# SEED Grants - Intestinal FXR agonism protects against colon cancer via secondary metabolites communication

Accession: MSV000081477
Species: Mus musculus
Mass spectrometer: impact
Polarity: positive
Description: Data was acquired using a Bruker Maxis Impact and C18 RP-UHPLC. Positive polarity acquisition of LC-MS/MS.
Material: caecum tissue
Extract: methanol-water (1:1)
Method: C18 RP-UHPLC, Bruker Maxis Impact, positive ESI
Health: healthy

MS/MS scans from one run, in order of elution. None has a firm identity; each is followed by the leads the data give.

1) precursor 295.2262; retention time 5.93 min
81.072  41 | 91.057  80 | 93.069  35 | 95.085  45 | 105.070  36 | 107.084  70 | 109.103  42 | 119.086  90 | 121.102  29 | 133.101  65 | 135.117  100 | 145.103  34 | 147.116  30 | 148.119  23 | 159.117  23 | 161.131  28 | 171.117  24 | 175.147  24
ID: Likely formula C18H30O3 ([M+H]+, ion C18H31O3+). A better scan would help confirm this.
Peak formulas, by exact mass: 93.069 C7H9+; 95.085 C7H11+; 105.070 C8H9+ (C10H22O3 lost); 119.086 C9H11+ (C9H20O3 lost); 133.101 C10H13+ (C8H18O3 lost); 135.117 C10H15+ (C8H16O3 lost); 159.117 C12H15+ (C6H16O3 lost); 175.147 C13H19+ (C5H12O3 lost)

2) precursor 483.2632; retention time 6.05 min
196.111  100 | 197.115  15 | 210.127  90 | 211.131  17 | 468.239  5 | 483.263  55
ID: [M+H]+ of C31H34N2O3; best candidate, uncertain: CN(C)c1ccc(-c2ccc(CN(C(=O)C3CCCCC3)c3cccc(C=CC(=O)O)c3)cc2)cc1.
Candidates for C31H34N2O3 [M+H]+, with the chance of each: CN(C)c1ccc(-c2ccc(CN(C(=O)C3CCCCC3)c3cccc(C=CC(=O)O)c3)cc2)cc1 0.70; CN(C)c1ccc(-c2ccc(CC3(C(=O)Nc4cccc(C=CC(=O)O)c4)CCCCC3)cc2)cc1 0.04; other 0.26
Peak formulas, by exact mass: 196.111 C14H14N+; 210.127 C15H16N+; 483.263 precursor

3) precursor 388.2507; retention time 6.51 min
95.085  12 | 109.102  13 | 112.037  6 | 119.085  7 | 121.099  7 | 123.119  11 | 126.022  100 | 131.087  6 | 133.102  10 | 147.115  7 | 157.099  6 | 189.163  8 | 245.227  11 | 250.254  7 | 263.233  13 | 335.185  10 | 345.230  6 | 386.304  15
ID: Likely the lipid FA 18:2 amide of taurine (C20H37NO4S, [M+H]+).
Peak formulas, by exact mass: 95.085 C7H11+; 109.102 C8H13+; 119.085 C9H11+; 126.022 C2H8NO3S+; 133.102 C10H13+; 189.163 C14H21+ (C6H17NO4S lost); 245.227 C18H29+ (C2H9NO4S lost); 250.254 C17H32N+ (C3H6O4S lost)

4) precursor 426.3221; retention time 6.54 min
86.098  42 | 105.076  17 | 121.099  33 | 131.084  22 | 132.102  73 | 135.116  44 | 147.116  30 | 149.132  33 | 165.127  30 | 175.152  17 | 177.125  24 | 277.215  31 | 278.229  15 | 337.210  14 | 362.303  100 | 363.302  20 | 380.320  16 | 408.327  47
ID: Ion formula C24H44NO5+; adduct and structure open.

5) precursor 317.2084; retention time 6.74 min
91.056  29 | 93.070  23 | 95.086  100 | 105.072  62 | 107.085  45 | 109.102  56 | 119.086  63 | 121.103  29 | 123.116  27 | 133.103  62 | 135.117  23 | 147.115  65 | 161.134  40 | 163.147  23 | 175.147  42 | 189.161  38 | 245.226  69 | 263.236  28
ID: Tentative composition C18H30NaO3+.
Peak formulas, by exact mass: 93.070 C7H9+; 95.086 C7H11+; 107.085 C8H11+; 109.102 C8H13+; 119.086 C9H11+ (C9H19NaO3 lost); 123.116 C9H15+ (C9H15NaO3 lost); 135.117 C10H15+ (C8H15NaO3 lost)

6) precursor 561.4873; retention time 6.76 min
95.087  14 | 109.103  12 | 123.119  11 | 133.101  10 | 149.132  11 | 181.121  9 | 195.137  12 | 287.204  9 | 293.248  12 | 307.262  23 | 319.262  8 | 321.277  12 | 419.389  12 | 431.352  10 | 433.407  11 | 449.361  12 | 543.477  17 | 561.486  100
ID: Tentative composition C36H65O4+. Class: Fatty Acyls.
Peak formulas, by exact mass: 133.101 C10H13+; 149.132 C11H17+; 181.121 C11H17O2+; 195.137 C12H19O2+; 293.248 C19H33O2+; 307.262 C20H35O2+; 319.262 C21H35O2+; 419.389 C28H51O2+ (C8H14O2 lost); 431.352 C28H47O3+ (C8H18O lost); 449.361 C28H49O4+ (C8H16 lost); 543.477 C36H63O3+ (H2O lost); 561.486 precursor

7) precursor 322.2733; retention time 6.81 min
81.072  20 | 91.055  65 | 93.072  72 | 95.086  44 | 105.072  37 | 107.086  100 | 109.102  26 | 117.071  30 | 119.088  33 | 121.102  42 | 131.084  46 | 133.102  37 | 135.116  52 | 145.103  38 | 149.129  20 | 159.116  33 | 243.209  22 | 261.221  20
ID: Ion formula C20H36NO2+; adduct and structure open.

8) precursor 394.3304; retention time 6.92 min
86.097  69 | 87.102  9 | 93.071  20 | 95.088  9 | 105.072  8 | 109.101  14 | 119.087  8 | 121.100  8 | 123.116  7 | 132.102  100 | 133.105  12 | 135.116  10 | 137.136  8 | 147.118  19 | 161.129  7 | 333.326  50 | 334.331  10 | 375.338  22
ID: Tentatively the lipid FA 18:2 amide of leucine (C24H43NO3, [M+H]+).
Peak formulas, by exact mass: 86.097 C5H12N+; 93.071 C7H9+; 109.101 C8H13+; 121.100 C9H13+; 132.102 C6H14NO2+; 147.118 C11H15+
